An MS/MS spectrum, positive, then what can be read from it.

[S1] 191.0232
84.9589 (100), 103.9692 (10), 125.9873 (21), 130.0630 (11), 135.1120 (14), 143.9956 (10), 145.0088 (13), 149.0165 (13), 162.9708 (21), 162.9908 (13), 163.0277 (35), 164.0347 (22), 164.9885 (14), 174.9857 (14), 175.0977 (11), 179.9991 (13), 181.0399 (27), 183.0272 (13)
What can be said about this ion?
Losses from the precursor: CO to 163.0277, C2H4 to 162.9908. It comes off at 134 s.

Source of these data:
Species: Homo sapiens
Acquired on: maXis
Material: stool
Extract: 90% EtOH
Clinical group: vaginal birth
Treatment: antibiotic use within <6 months
Title: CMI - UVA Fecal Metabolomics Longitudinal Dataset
